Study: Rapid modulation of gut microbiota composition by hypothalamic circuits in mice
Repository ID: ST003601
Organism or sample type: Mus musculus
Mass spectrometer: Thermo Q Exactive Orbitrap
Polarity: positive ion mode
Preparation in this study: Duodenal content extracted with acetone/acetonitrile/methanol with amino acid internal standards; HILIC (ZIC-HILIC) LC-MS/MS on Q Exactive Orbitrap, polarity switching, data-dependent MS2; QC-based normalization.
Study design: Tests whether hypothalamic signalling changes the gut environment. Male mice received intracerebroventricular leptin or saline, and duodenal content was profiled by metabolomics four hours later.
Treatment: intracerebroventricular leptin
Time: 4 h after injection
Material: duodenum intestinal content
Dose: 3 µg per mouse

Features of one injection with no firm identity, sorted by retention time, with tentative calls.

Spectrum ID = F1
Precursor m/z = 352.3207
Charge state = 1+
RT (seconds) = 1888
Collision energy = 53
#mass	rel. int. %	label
55.0546	11	C4H7+
56.0499	4
57.0575	3
67.0544	27	C5H7+
69.0699	4	C5H9+
70.0652	10	C4H8N+
72.0809	100	C4H10N+
79.0542	8	C6H7+
81.0700	17	C6H9+
90.0912	21	C4H12NO+
92.0015	4
95.0856	10	C7H11+
128.0019	4
352.3207	93	precursor
-> Tentatively 2-(dimethylamino)ethyl (9Z,12Z)-octadeca-9,12-dienoate, CCCCCC=CCC=CCCCCCCCC(=O)OCCN(C)C or a related isomer (C22H41NO2, [M+H]+). Class: Fatty Acyls.
Candidates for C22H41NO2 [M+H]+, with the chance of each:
2-(dimethylamino)ethyl (9Z,12Z)-octadeca-9,12-dienoate, CCCCCC=CCC=CCCCCCCCC(=O)OCCN(C)C, p=56%
N-(1-hydroxybutan-2-yl)octadeca-9,12-dienamide, CCCCCC=CCC=CCCCCCCCC(=O)NC(CC)CO, p=5%
other, p=39%

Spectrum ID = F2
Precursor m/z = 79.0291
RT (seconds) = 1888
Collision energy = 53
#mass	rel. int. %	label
52.0186	100	C3H2N+
61.1563	9
73.1356	7
74.9153	8
79.0292	10	precursor
-> C4H3N2+; most likely C4H2N2 as [M+H]+. No structure assigned. This scan alone may not settle the call.

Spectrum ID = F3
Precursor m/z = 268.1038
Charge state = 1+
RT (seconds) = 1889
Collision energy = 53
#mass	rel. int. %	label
71.0167	4
119.0356	12	C5H3N4+
136.0620	100	C5H6N5+ protonated adenine
137.0458	9	C5H5N4O+
264.8771	5
268.1052	13	precursor
-> [M+H]+ of C10H13N5O4, probably Adenosine, Nc1ncnc2c1ncn2C1OC(CO)C(O)C1O. Class: Purine nucleosides.
Candidates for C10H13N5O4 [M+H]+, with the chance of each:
Adenosine, Nc1ncnc2c1ncn2C1OC(CO)C(O)C1O, p=84%
other, p=16%

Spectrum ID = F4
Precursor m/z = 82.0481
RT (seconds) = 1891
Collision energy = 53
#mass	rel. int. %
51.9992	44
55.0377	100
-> Composition C4H5N2+; not identified further. What was isolated is the M+1 isotope of that ion.

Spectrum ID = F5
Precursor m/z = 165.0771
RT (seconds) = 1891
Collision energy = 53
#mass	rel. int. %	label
56.0749	2
59.0680	4
67.0292	3	C3H3N2+
69.0448	4	C3H5N2+
77.0913	11
81.0448	6	C4H5N2+
82.9449	3
96.0554	4	C4H6N3+
108.0557	7	C5H6N3+
114.8871	2
124.0505	8	C5H6N3O+
165.0773	100	precursor
-> Ion formula probably C7H9N4O+. Class: Imidazopyrimidines.

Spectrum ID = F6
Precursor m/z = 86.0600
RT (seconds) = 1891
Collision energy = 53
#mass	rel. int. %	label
52.4553	3
58.0655	28	C3H8N+
60.4206	4
80.7024	4
86.0601	100	precursor
-> Composition C4H8NO+; not identified further. This scan alone may not settle the call.

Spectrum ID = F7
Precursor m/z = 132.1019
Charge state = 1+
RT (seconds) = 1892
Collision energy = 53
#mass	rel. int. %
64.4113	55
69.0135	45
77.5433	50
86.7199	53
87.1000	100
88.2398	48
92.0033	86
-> Composition C6H14NO2+; not identified further. Some main peaks are unassigned, so the spectrum may be mixed.

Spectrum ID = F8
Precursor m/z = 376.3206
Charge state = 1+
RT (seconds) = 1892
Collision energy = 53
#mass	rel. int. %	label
67.0543	18	C5H7+
70.0650	18	C4H8N+
72.0809	79	C4H10N+
79.0543	18	C6H7+
91.0546	33	C7H7+
92.0025	54
376.3211	100	precursor
-> C24H42NO2+; most likely C24H41NO2 as [M+H]+. No structure assigned. This scan alone may not settle the call.
Candidates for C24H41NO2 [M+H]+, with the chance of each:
CCCCCC=CCC=CCC=CCC=CCCCC(=O)OCCN(C)C, p=44%
CCCCCCC#CC1CCCC1CC=CCCCC(=O)OCCN(C)C, p=13%
N-(4-hydroxybutyl)icosa-5,8,11,14-tetraenamide, CCCCCC=CCC=CCC=CCC=CCCCC(=O)NCCCCO, p=6%
other, p=37%

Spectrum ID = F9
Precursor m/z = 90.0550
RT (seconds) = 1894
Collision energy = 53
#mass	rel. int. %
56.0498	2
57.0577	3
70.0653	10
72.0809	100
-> Composition C3H8NO2+; not identified further. Some main peaks are unassigned, so the spectrum may be mixed. The spectrum may be mixed.

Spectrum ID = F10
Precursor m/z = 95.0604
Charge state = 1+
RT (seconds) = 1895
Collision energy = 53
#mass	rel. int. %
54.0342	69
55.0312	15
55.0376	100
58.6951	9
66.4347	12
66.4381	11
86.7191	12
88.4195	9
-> Composition C5H7N2+; not identified further. Some main peaks are unassigned, so the spectrum may be mixed.

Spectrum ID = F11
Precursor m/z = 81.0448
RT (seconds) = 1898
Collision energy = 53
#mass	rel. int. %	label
53.9979	46
54.0343	100	C3H4N+
81.0449	58	precursor
-> C4H5N2+; most likely C4H4N2 as [M+H]+. No structure assigned.
Candidates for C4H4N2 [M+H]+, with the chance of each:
Pyrimidine, c1cncnc1, p=29%
Pyridazine, c1ccnnc1, p=7%
Pyrazine, c1cnccn1, p=7%
other, p=57%

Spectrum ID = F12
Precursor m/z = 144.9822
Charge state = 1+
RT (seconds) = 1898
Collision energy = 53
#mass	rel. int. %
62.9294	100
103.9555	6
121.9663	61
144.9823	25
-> Reads as inorganic or metal-containing ion.

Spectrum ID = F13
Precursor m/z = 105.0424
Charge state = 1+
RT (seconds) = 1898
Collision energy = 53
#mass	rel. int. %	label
59.0688	54
64.0160	100	C2H3NNa+
96.9280	24
-> Ion formula probably C4H6N2Na+.

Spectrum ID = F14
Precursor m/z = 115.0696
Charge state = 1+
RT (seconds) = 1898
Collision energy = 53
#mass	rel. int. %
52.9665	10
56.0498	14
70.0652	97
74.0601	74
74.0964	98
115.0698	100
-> Composition C4H8N3O+; not identified further. What was isolated is the M+1 isotope of that ion.

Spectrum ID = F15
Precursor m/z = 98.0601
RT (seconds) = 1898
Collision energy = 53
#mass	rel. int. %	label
68.8946	3
70.0650	7	C4H8N+
71.8921	3
98.0602	100	precursor
-> Ion formula probably C5H8NO+.
Candidates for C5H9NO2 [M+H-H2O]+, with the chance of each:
Proline, O=C(O)C1CCCN1, p=11%
other, p=89%

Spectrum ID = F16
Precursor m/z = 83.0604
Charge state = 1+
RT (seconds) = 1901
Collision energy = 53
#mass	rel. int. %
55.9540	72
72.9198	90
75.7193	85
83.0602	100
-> Composition C4H7N2+; not identified further. This scan alone may not settle the call. Some main peaks are unassigned, so the spectrum may be mixed.

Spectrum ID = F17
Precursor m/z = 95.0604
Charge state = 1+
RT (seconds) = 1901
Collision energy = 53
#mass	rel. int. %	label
54.0343	100	C3H4N+
-> Composition C5H7N2+; not identified further.

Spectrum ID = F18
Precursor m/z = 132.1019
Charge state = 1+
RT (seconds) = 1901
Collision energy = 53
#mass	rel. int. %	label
69.0700	6	C5H9+
72.0812	2
86.0965	100	C5H12N+
88.9944	2
90.0550	4	C3H8NO2+
132.1024	5	precursor
-> Tentatively Leucine, CC(C)CC(N)C(=O)O or a related isomer (C6H13NO2, [M+H]+).
Candidates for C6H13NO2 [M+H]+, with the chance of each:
Leucine, CC(C)CC(N)C(=O)O, p=27%
Isoleucine, CCC(C)C(N)C(=O)O, p=9%
other, p=64%

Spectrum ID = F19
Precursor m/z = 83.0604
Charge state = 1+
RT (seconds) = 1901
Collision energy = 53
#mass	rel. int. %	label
53.0028	27
55.8742	23
56.0498	100	C3H6N+
69.0571	22
71.7910	23
-> C4H7N2+; most likely C4H6N2 as [M+H]+. No structure assigned.
Candidates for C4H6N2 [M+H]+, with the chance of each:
Fomepizole, Cc1cn[nH]c1, p=37%
1-Methylimidazole, Cn1ccnc1, p=8%
4-methylimidazole, Cc1cnc[nH]1, p=3%
other, p=52%

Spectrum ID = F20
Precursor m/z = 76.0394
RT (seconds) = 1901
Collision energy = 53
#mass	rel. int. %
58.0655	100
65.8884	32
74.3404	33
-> Ion formula probably C2H6NO2+. This scan alone may not settle the call. Some main peaks are unassigned, so the spectrum may be mixed.

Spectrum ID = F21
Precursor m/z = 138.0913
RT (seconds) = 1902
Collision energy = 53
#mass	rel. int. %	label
78.0406	24
121.0649	100	C8H9O+
138.0913	30	precursor
-> Composition C8H12NO+; not identified further. This scan alone may not settle the call.

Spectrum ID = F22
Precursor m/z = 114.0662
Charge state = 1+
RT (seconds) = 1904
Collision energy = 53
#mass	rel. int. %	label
72.0443	1	C3H6NO+
86.0714	6	C3H8N3+
104.0820	3
114.0663	100	precursor
-> [M+H]+ of C4H7N3O, probably Creatinine, CN1CC(=O)NC1=N.
Candidates, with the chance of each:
Creatinine, CN1CC(=O)NC1=N as [M+H]+, p=71%
Creatine, CN(CC(=O)O)C(=N)N as [M+H-H2O]+, p=5%
other, p=24%

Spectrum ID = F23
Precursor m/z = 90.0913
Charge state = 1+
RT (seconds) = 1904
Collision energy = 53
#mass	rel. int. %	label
56.0499	2
57.0577	3
70.0653	10
72.0809	100	C4H10N+
90.0915	57	precursor
-> [M+H]+ of C4H11NO, probably Dimethylethanolamine, CN(C)CCO. Class: Organonitrogen compounds.
Candidates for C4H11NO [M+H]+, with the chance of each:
Dimethylethanolamine, CN(C)CCO, p=77%
other, p=23%

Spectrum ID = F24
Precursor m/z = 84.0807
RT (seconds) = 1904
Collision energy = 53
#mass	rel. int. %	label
56.0498	44	C3H6N+
80.9808	9
84.0808	100	precursor
-> Composition C5H10N+; not identified further. This scan alone may not settle the call. The spectrum may be mixed.
Candidates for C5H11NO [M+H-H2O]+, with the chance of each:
Isovaleramide, CC(C)CC(N)=O, p=18%
N-Butylformamide, CCCCNC=O, p=4%
other, p=78%

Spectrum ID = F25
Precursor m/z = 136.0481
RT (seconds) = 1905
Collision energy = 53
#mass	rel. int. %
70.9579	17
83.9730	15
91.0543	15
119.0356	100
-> Composition C4H7N3NaO+; not identified further. This ion alone may not settle the call. The spectrum may be mixed.
